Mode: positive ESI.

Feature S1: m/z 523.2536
133.1013 : 100 [C10H13+], 523.2535 : 79 [C27H39O10+ precursor], 91.0548 : 71 [C7H7+], 161.0961 : 55 [C11H13O+], 105.0703 : 55 [C8H9+], 81.0706 : 50 [C6H9+], 225.1119 : 48 [C12H17O4+], 99.0081 : 43 [C4H3O3+], 93.0704 : 40 [C7H9+], 189.0912 : 40 [C12H13O2+], 179.1068 : 37 [C11H15O2+], 67.0550 : 36 [C5H7+], 55.0551 : 36 [C4H7+], 79.0549 : 30 [C6H7+], 109.0288 : 30 [C6H5O2+], 151.1116 : 28 [C10H15O+], 119.0860 : 24 [C9H11+], 121.0652 : 22 [C8H9O+], 83.0862 : 20 [C6H11+], 81.0342 : 19 [C5H5O+], 107.0859 : 17 [C8H11+], 107.0497 : 16 [C7H7O+], 207.1015 : 16 [C12H15O3+], 97.0290 : 16 [C5H5O2+], 281.1382 : 15 [C15H21O5+], 95.0860 : 15 [C7H11+], 143.0858 : 15 [C11H11+], 53.0031 : 15 [C3HO+]
Tentative composition C27H39O10+. (p = 0.79). CE 27.5.

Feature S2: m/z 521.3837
227.1277 : 100 [C12H19O4+], 521.3837 : 65 [C31H53O6+ precursor], 163.1118 : 51 [C11H15O+], 95.0860 : 41 [C7H11+], 135.1169 : 36 [C10H15+], 93.0704 : 28 [C7H9+], 81.0705 : 25 [C6H9+], 57.0708 : 25 [C4H9+], 145.1011 : 23 [C11H13+], 107.0859 : 21 [C8H11+], 79.0549 : 20 [C6H7+], 67.0550 : 18 [C5H7+], 71.0863 : 18 [C5H11+], 83.0862 : 14 [C6H11+], 181.1223 : 12 [C11H17O2+], 55.0551 : 11 [C4H7+], 121.1013 : 9 [C9H13+], 85.1019 : 9 [C6H13+], 69.0707 : 9 [C5H9+], 119.0858 : 8 [C9H11+], 109.1016 : 7 [C8H13+], 91.0548 : 7 [C7H7+], 105.0704 : 7 [C8H9+], 117.0700 : 7 [C9H9+], 107.0497 : 6 [C7H7O+], 95.0499 : 5 [C6H7O+], 97.1017 : 5 [C7H13+], 121.0651 : 4 [C8H9O+]
Tentative composition C31H53O6+. (p = 0.81). CE 27.5.

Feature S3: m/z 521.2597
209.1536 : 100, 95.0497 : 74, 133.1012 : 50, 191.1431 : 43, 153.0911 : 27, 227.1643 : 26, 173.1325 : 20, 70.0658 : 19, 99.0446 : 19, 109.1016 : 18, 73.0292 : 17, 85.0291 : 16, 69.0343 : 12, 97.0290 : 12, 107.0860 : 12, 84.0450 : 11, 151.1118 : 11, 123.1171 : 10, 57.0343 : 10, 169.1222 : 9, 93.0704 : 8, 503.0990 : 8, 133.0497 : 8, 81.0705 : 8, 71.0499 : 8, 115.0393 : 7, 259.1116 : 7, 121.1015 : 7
Fragments with one fitting formula: 173.1325 C13H17+, 169.1222 C10H17O2+, 153.0911 C9H13O2+, 151.1118 C10H15O+, 133.1012 C10H13+, 133.0497 C5H9O4+, 123.1171 C9H15+, 121.1015 C9H13+, 115.0393 C5H7O3+, 109.1016 C8H13+, 107.0860 C8H11+, 99.0446 C5H7O2+, 97.0290 C5H5O2+, 95.0497 C6H7O+, 93.0704 C7H9+, 84.0450 C4H6NO+. No formula scored well. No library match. CE 27.5.

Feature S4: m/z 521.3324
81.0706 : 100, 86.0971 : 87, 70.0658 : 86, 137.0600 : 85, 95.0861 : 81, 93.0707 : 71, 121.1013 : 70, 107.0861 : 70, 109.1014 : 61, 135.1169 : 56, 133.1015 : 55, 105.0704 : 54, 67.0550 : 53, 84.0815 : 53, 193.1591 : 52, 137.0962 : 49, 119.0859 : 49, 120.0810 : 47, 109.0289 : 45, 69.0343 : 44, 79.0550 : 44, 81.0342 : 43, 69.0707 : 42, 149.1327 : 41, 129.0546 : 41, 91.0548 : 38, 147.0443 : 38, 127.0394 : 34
Fragments with one fitting formula: 149.1327 C11H17+, 137.0962 C9H13O+, 137.0600 C8H9O2+, 135.1169 C10H15+, 133.1015 C10H13+, 129.0546 C6H9O3+, 127.0394 C6H7O3+, 121.1013 C9H13+, 120.0810 C8H10N+, 119.0859 C9H11+, 109.1014 C8H13+, 109.0289 C6H5O2+, 107.0861 C8H11+, 105.0704 C8H9+, 95.0861 C7H11+, 91.0548 C7H7+. Possible markers: 120.0810 (phenylalanine immonium), 91.0548 (benzyl or tropylium). No formula scored well. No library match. CE 27.5.

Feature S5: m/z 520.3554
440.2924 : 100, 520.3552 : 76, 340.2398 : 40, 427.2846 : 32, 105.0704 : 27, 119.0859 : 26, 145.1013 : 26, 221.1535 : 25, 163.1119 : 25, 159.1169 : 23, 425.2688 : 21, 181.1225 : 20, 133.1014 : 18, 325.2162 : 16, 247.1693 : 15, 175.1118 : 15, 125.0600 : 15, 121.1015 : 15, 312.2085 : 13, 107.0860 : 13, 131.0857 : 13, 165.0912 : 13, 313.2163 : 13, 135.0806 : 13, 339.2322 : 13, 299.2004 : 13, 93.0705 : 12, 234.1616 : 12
Tentative formulas, best first: C30H51NO4P+ 0.81. If C30H51NO4P+: assigned ions: 440.2924 C24H43NO4P+, 175.1118 C12H15O+, 163.1119 C11H15O+, 159.1169 C12H15+, 145.1013 C11H13+, 135.0806 C9H11O+, 133.1014 C10H13+, 131.0857 C10H11+, 121.1015 C9H13+, 119.0859 C9H11+, 107.0860 C8H11+, 105.0704 C8H9+, 93.0705 C7H9+. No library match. CE 27.5.

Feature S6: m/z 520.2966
89.0603 : 100 [C4H9O2+], 283.1751 : 54 [C12H27O7+], 341.2169 : 48 [C15H33O8+], 133.0860 : 47 [C6H13O3+], 177.1122 : 18 [C8H17O4+], 59.0500 : 7 [C3H7O+], 85.0290 : 4 [C4H5O2+], 239.1485 : 4 [C10H23O6+], 195.1226 : 3, 87.0447 : 3, 70.0660 : 3
Tentative composition C21H46NO13+. This spectrum alone may not be enough to confirm it. (p = 0.69). CE 27.5.

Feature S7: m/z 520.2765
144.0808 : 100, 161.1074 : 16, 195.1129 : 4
Fragments with one fitting formula: 161.1074 C10H13N2+, 144.0808 C10H10N+. Tentative formulas, best first: C25H38N5O7+ 0.30. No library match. CE 27.5.

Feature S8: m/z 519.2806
175.1483 : 100 [C13H19+], 133.1013 : 46 [C10H13+], 85.0291 : 45 [C4H5O2+], 119.0858 : 42 [C9H11+], 165.1275 : 30 [C11H17O+], 71.0499 : 28 [C4H7O+], 207.1378 : 18 [C13H19O2+], 105.0704 : 15 [C8H9+], 313.0706 : 15, 95.0861 : 15 [C7H11+], 107.0859 : 12 [C8H11+], 129.0549 : 12 [C6H9O3+], 81.0705 : 11 [C6H9+], 137.0962 : 11 [C9H13O+], 193.1582 : 10 [C13H21O+], 211.1693 : 10 [C13H23O2+], 283.0606 : 9 [C16H11O5+], 135.1170 : 9 [C10H15+], 147.1169 : 8 [C11H15+], 123.1170 : 7 [C9H15+], 93.0704 : 7 [C7H9+], 57.0344 : 7 [C3H5O+], 189.1278 : 7 [C13H17O+], 121.1014 : 6 [C9H13+], 284.0684 : 5, 69.0342 : 5 [C4H5O+], 109.0652 : 5 [C7H9O+], 83.0499 : 5 [C5H7O+]
Likely formula C25H42O11 ([M+H]+, ion C25H43O11+). (p = 0.84). CE 27.5.

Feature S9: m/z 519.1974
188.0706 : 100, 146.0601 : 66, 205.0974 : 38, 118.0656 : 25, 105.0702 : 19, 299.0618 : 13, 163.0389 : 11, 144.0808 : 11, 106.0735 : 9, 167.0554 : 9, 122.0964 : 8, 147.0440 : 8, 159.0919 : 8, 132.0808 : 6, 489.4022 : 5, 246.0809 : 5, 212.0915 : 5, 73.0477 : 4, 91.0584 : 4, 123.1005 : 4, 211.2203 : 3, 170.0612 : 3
Tentative formulas, best first: C25H31N2O10+ 0.65. If C25H31N2O10+: peaks explained: 212.0915 C10H14NO4+, 205.0974 C11H13N2O2+, 188.0706 C11H10NO2+, 167.0554 C5H11O6+, 163.0389 C9H7O3+, 159.0919 C10H11N2+, 147.0440 C9H7O2+, 146.0601 C9H8NO+, 144.0808 C10H10N+, 132.0808 C9H10N+, 122.0964 C8H12N+, 118.0656 C8H8N+, 105.0702 C8H9+. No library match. CE 27.5.

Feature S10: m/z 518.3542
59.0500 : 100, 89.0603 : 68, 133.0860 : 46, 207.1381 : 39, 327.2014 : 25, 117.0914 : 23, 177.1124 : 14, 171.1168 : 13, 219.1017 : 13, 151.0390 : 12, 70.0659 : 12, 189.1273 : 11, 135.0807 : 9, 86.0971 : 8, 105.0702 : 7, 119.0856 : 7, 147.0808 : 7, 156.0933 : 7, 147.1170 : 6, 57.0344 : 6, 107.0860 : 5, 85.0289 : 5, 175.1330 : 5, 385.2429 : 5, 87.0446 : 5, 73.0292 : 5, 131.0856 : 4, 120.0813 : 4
Fragments with one fitting formula: 171.1168 C13H15+, 147.1170 C11H15+, 135.0807 C9H11O+, 133.0860 C6H13O3+, 119.0856 C9H11+, 117.0914 C6H13O2+, 107.0860 C8H11+, 105.0702 C8H9+, 89.0603 C4H9O2+, 85.0289 C4H5O2+. Possible markers: 133.0860 (polyethylene glycol unit), 89.0603 (polyethylene glycol unit). No formula scored well. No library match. CE 27.5.

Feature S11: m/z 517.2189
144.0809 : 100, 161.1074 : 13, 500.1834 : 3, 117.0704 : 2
Fragments with one fitting formula: 161.1074 C10H13N2+, 144.0809 C10H10N+. Tentative formulas, best first: C27H37N2O4S2+ 0.33; C26H33N2O9+ 0.19. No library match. CE 27.5.

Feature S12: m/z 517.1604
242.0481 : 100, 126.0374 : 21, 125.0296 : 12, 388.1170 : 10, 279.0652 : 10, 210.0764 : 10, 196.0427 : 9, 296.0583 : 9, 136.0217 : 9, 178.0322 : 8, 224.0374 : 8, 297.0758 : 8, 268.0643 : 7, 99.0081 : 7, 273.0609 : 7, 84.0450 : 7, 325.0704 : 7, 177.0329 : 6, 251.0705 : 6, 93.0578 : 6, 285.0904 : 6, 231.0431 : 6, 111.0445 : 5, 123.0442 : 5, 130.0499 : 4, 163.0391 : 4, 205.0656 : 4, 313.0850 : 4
Fragments with one fitting formula: 111.0445 C6H7O2+, 99.0081 C4H3O3+. No formula scored well. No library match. CE 27.5.

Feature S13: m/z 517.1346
273.0605 : 100 [C11H13O8+], 99.0081 : 73 [C4H3O3+], 111.0445 : 69 [C6H7O2+], 279.0652 : 64 [C17H11O4+], 123.0443 : 51 [C7H7O2+], 297.0758 : 51 [C17H13O5+], 83.0498 : 48 [C5H7O+], 325.0706 : 45 [C18H13O6+], 251.0704 : 41 [C16H11O3+], 144.0808 : 36, 227.0547 : 35 [C10H11O6+], 67.0551 : 33 [C5H7+], 95.0497 : 31 [C6H7O+], 69.0343 : 30 [C4H5O+], 129.0549 : 28 [C6H9O3+], 205.0652 : 23 [C15H9O+], 269.0814 : 22 [C16H13O4+], 223.0756 : 19 [C15H11O2+], 233.0609 : 18 [C16H9O2+], 93.0341 : 18 [C6H5O+], 307.0599 : 16 [C18H11O5+], 139.0389 : 16 [C7H7O3+], 343.0815 : 16 [C18H15O7+], 85.0291 : 14 [C4H5O2+], 65.0394 : 13 [C5H5+], 53.0031 : 13 [C3HO+], 117.0184 : 13 [C4H5O4+], 209.0438 : 11
[M+H]+ of C25H24O12; a weak lead is Isochlorogenic acid A, O=C(C=Cc1ccc(O)c(O)c1)OC1CC(O)(C(=O)O)CC(OC(=O)C=Cc2ccc(O)c(O)c2)C1O or something close to it. (p = 0.52). CE 27.5.

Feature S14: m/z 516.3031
86.0971 : 100 [C5H12N+], 328.1867 : 25 [C15H26N3O5+], 239.1391 : 19 [C12H19N2O3+], 257.1495 : 14 [C12H21N2O4+], 70.0659 : 8 [C4H8N+], 126.0552 : 5 [C6H8NO2+], 69.0706 : 4 [C5H9+], 157.1335 : 4 [C8H17N2O+], 185.1284 : 4 [C9H17N2O2+], 74.0609 : 4, 189.1232 : 3, 72.0815 : 2, 169.0971 : 2, 141.1026 : 2
Tentative composition C23H42N5O8+. This spectrum alone may not be enough to confirm it. (p = 0.67). CE 27.5.

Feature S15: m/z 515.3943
95.0861 : 100 [C7H11+], 81.0705 : 100 [C6H9+], 69.0707 : 91 [C5H9+], 385.3314 : 87 [C23H45O4+], 441.3576 : 76 [C26H49O5+], 67.0551 : 75 [C5H7+], 57.0708 : 70 [C4H9+], 83.0862 : 67 [C6H11+], 55.0551 : 63 [C4H7+], 515.3940 : 59 [C29H55O7+ precursor], 423.3476 : 54 [C26H47O4+], 109.1016 : 53 [C8H13+], 71.0863 : 50 [C5H11+], 349.3102 : 48 [C23H41O2+], 97.1017 : 43 [C7H13+], 93.0705 : 40 [C7H9+], 121.1016 : 39 [C9H13+], 57.0344 : 38 [C3H5O+], 107.0861 : 33 [C8H11+], 135.1168 : 33 [C10H15+], 79.0549 : 31 [C6H7+], 85.1018 : 29 [C6H13+], 497.3839 : 25 [C29H53O6+], 123.1171 : 20 [C9H15+], 149.1327 : 19 [C11H17+], 97.0655 : 17 [C6H9O+], 89.0604 : 16, 111.1173 : 15 [C8H15+]
Tentative composition C29H55O7+. (p = 0.65). CE 27.5.

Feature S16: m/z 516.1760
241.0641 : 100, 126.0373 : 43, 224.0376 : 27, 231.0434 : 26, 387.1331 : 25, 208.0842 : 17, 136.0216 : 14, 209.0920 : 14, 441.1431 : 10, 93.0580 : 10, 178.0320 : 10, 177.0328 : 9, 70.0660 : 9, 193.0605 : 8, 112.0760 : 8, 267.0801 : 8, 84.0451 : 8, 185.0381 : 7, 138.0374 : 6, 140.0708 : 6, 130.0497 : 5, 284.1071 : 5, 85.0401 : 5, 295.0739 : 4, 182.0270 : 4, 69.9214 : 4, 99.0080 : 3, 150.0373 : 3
Mass differences fit C5H7NO3 to 387.1331. Fragments with one fitting formula: 140.0708 C7H10NO2+, 130.0497 C5H8NO3+, 112.0760 C6H10NO+. No formula scored well. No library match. CE 27.5.

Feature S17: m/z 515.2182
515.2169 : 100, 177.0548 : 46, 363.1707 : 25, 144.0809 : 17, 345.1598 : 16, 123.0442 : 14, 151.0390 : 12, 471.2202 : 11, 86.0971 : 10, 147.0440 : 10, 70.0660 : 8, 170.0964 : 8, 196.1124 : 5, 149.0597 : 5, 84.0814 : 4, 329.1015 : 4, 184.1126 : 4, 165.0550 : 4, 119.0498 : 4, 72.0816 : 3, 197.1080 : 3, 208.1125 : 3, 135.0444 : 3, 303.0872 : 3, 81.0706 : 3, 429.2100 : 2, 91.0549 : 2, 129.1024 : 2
Fragments with one fitting formula: 170.0964 C12H12N+, 144.0809 C10H10N+, 129.1024 C6H13N2O+, 123.0442 C7H7O2+. Tentative formulas, best first: C30H31N2O6+ 0.48. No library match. CE 27.5.

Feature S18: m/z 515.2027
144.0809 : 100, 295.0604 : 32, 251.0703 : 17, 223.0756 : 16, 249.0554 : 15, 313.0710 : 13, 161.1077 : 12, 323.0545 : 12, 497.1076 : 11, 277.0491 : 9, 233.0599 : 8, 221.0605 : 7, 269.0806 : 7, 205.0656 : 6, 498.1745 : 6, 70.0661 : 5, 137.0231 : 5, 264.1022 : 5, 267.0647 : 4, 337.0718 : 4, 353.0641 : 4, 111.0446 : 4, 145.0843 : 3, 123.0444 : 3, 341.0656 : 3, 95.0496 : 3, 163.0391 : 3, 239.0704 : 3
Tentative formulas, best first: C26H31N2O9+ 0.88. If C26H31N2O9+: fragments: 337.0718 C19H13O6+, 323.0545 C18H11O6+, 313.0710 C17H13O6+, 295.0604 C17H11O5+, 277.0491 C17H9O4+, 269.0806 C16H13O4+, 267.0647 C16H11O4+, 264.1022 C17H14NO2+, 251.0703 C16H11O3+, 249.0554 C16H9O3+, 233.0599 C16H9O2+, 223.0756 C15H11O2+, 221.0605 C15H9O2+, 205.0656 C15H9O+, 161.1077 C10H13N2+, 144.0809 C10H10N+, 137.0231 C7H5O3+, 70.0661 C4H8N+. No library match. CE 27.5.

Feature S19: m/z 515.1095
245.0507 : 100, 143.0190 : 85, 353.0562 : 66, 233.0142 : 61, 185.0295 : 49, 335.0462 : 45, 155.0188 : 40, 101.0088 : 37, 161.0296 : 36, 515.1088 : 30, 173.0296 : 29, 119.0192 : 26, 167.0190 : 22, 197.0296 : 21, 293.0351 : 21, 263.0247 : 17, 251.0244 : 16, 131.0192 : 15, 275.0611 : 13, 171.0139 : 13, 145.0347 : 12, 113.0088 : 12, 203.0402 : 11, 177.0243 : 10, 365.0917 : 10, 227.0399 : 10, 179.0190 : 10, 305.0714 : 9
Mass differences fit C6H10O5 to 353.0562, C6H12O6 to 335.0462. No formula scored well. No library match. CE 27.5.

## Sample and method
Study organism: Tamarindus indica
Instrument: Q Exactive
Project: Reference metabolome of Tamarindus indica, several tissues, redundant spectra removed
